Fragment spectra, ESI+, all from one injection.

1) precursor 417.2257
mz[60.9848] = 57, mz[66.8886] = 66, mz[81.0702] = 115 C6H9+, mz[95.0859] = 81 C7H11+, mz[99.0807] = 96 C6H11O+, mz[102.0914] = 265, mz[107.0859] = 101 C8H11+, mz[121.1010] = 78 C9H13+, mz[198.0880] = 392 C10H14O4+•, mz[204.8954] = 82, mz[219.1752] = 265 C15H23O+, mz[271.2051] = 112 C19H27O+, mz[283.2398] = 92, mz[292.3116] = 79, mz[312.0130] = 79, mz[399.2170] = 309, mz[399.3291] = 133, mz[417.2261] = 1000 precursor.
Annotation: Ion formula probably C22H34NaO6+. This scan alone may not settle the call. Eluted at 4.0 min.

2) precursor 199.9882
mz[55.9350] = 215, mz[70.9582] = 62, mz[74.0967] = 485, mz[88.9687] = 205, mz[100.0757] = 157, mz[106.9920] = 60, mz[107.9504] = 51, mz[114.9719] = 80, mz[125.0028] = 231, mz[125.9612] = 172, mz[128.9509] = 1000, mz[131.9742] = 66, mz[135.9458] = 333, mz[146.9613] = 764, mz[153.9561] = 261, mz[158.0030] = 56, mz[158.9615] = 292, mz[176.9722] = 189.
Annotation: Reads as inorganic or metal-containing ion. Eluted at 4.0 min.

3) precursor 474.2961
mz[55.0666] = 42, mz[79.0540] = 42 C6H7+, mz[93.0694] = 56 C7H9+, mz[95.0606] = 68 C5H7N2+, mz[95.0860] = 70 C7H11+, mz[110.0713] = 922 C5H8N3+, mz[156.0770] = 294 C6H10N3O2+, mz[162.1133] = 62 C7H16NO3+, mz[260.2315] = 53, mz[428.2942] = 222, mz[474.2957] = 1000 precursor.
Annotation: Ion C24H41N3NaO5+, likely [M+Na]+ of C24H41N3O5; structure open. This ion alone may not settle the call. Eluted at 4.0 min.

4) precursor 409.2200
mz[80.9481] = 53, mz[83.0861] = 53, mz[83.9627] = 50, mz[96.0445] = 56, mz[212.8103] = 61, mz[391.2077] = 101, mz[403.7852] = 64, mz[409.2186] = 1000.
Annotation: Ion formula probably C20H34NaO7+. This scan alone may not settle the call. Eluted at 4.0 min.

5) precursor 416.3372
mz[58.9359] = 31, mz[60.0812] = 36 C3H10N+, mz[81.0705] = 57 C6H9+, mz[97.0650] = 35 C6H9O+, mz[99.0808] = 89 C6H11O+, mz[102.0913] = 296 C5H12NO+, mz[102.9669] = 32, mz[104.0707] = 44 C4H10NO2+, mz[107.0858] = 45 C8H11+, mz[111.0433] = 35 C6H7O2+, mz[114.0912] = 40 C6H12NO+, mz[151.0766] = 42, mz[173.1336] = 39 C13H17+, mz[218.2789] = 35, mz[255.2089] = 44, mz[311.9397] = 39, mz[332.1257] = 52, mz[399.2149] = 63, mz[416.3380] = 1000 precursor.
Annotation: Ion formula probably C23H46NO5+. Eluted at 4.0 min.

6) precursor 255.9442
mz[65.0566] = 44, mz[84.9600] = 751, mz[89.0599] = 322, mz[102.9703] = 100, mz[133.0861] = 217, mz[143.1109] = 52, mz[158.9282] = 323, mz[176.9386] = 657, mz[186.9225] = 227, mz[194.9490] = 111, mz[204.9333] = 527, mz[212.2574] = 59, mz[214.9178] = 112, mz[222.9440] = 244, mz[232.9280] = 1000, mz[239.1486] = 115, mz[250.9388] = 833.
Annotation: Reads as inorganic or metal-containing ion. Eluted at 4.0 min.

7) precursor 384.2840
mz[74.0716] = 1000, mz[139.1120] = 67 C9H15O+, mz[151.1125] = 46 C10H15O+, mz[293.2098] = 200 C16H27N3O2+•, mz[297.9962] = 41, mz[311.2238] = 67, mz[318.8665] = 41, mz[384.2840] = 709 precursor.
Annotation: Ion C20H38N3O4+, likely [M+H]+ of C20H37N3O4; structure open. Eluted at 4.0 min.

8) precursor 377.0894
mz[81.0701] = 46 C6H9+, mz[281.1007] = 1000 C13H14N4NaO2+ (loss of CH4O3S), mz[282.1042] = 55, mz[345.0636] = 337 C13H14N4NaO4S+ (loss of CH4O), mz[359.2192] = 45.
Annotation: Ion C14H18N4NaO5S+, likely [M+Na]+ of C14H18N4O5S; structure open. This ion alone may not settle the call. Eluted at 4.1 min.

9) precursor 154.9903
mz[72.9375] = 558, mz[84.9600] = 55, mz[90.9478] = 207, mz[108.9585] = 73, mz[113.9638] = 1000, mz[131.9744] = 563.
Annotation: Reads as inorganic or metal-containing ion. Eluted at 4.1 min.

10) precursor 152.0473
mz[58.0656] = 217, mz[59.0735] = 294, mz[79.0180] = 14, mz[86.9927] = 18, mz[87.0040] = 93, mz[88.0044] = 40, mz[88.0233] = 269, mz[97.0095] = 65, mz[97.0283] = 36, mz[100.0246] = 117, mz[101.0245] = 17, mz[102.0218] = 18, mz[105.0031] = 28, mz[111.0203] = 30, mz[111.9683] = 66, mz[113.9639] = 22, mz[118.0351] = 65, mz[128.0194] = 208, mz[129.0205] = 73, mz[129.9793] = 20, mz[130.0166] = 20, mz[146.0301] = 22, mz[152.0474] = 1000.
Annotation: Ion formula C6H11KNO+; adduct and structure open. This ion alone may not settle the call. Eluted at 4.1 min.

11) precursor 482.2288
mz[53.0775] = 52, mz[84.0811] = 70 C5H10N+, mz[121.1018] = 64 C9H13+, mz[126.0224] = 296, mz[248.9113] = 63, mz[299.1375] = 93, mz[330.1573] = 139 C18H22N2O4+•, mz[331.1664] = 144 C18H23N2O4+, mz[356.7329] = 80, mz[358.1533] = 641 C19H22N2O5+•, mz[359.1615] = 1000 C19H23N2O5+, mz[408.2960] = 99, mz[482.2317] = 278 precursor.
Annotation: Ion C26H32N3O6+, likely [M+H]+ of C26H31N3O6; structure open. This scan alone may not settle the call. Eluted at 4.1 min.

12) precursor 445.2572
mz[65.0134] = 54, mz[103.0176] = 63, mz[114.0665] = 104, mz[122.1252] = 68, mz[165.0913] = 446 C10H13O2+, mz[208.0017] = 67, mz[337.1031] = 79, mz[384.0416] = 83, mz[445.2572] = 1000 precursor.
Annotation: Ion formula probably C24H38NaO6+. This scan alone may not settle the call. Eluted at 4.1 min.

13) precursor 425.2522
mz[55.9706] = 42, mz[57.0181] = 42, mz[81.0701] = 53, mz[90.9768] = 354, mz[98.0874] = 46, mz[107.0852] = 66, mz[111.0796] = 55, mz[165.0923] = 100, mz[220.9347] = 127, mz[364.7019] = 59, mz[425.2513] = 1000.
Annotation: By mass alone: 107.0852 C8H11+, 81.0701 C6H9+. Eluted at 4.1 min.

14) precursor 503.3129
mz[63.9849] = 50, mz[81.0702] = 65 C6H9+, mz[84.0808] = 84 C5H10N+, mz[89.9913] = 43, mz[90.9766] = 72, mz[95.0859] = 48 C7H11+, mz[107.0854] = 47 C8H11+, mz[109.1011] = 99 C8H13+, mz[122.0853] = 50, mz[126.0223] = 281 C2H8NO3S+, mz[201.1640] = 127 C15H21+, mz[283.2407] = 74, mz[325.2527] = 243 C23H33O+, mz[450.2674] = 1000 C25H40NO4S+ (loss of 2 H2O + NH3), mz[450.7590] = 54.
Annotation: Likely CC(CC(=O)NCCS(=O)(=O)O)C1CCC2C3C(O)CC4CC(O)CCC4(C)C3CCC12C or a close isomer (C25H43NO6S, [M+NH4]+). Likely class: Steroids and steroid derivatives. Eluted at 4.1 min.
Candidates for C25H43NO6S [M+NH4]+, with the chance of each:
  CC(CC(=O)NCCS(=O)(=O)O)C1CCC2C3C(O)CC4CC(O)CCC4(C)C3CCC12C, p=0.46
  CC(CC(=O)NCCS(=O)(=O)O)C1CCC2C1C(C)CC1C2C(O)CC2CC(O)CCC21C, p=0.11
  CC12CCC(O)CC1CCC1C2CC(O)C2(C)C(CCCC(=O)NCCS(=O)(=O)O)CCC12, p=0.05
  other, p=0.38

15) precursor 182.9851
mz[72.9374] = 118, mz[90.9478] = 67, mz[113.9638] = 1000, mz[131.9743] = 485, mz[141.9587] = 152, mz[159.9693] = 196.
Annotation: Reads as inorganic or metal-containing ion. Eluted at 4.1 min.

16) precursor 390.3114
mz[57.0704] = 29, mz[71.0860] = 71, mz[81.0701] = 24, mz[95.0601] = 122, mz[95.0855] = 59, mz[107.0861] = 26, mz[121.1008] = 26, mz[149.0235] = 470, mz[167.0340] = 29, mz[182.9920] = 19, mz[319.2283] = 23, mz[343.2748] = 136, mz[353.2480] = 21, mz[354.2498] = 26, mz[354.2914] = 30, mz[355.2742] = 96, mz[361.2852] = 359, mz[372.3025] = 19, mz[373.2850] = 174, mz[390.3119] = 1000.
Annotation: Losses from the precursor: NH3 to 373.2850, H2O + NH3 to 355.2742. By mass alone: 121.1008 C9H13+, 107.0861 C8H11+, 95.0855 C7H11+, 95.0601 C5H7N2+, 81.0701 C6H9+, 71.0860 C5H11+, 57.0704 C4H9+. Eluted at 4.1 min.

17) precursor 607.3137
mz[164.0714] = 54 C9H10NO2+, mz[180.1020] = 1000 C10H14NO2+, mz[182.0810] = 48 C9H12NO3+, mz[303.1696] = 379 C17H23N2O3+, mz[482.2281] = 113 C26H32N3O6+.
Annotation: Ion C33H43N4O7+, likely [M+H]+ of C33H42N4O7; structure open. Likely class: Tetrapyrroles and derivatives. Eluted at 4.1 min.

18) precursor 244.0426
mz[123.0441] = 103 C7H7O2+, mz[133.0647] = 111, mz[202.0322] = 139 C11H8NOS+ (loss of C2H2O), mz[216.0482] = 1000 C12H10NOS+ (loss of CO), mz[244.0428] = 763 precursor.
Annotation: Ion formula probably C13H10NO2S+. Eluted at 4.2 min.

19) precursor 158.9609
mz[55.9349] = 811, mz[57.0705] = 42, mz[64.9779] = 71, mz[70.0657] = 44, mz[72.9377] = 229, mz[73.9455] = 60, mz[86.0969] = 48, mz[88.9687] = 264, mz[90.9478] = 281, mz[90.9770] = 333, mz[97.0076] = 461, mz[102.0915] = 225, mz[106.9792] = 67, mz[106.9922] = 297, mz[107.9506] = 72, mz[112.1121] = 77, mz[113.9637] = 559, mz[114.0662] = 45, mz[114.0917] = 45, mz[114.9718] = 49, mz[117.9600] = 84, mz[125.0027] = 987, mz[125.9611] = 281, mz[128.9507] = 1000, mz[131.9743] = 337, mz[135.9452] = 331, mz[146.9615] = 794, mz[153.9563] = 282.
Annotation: Reads as inorganic or metal-containing ion. Eluted at 4.2 min.
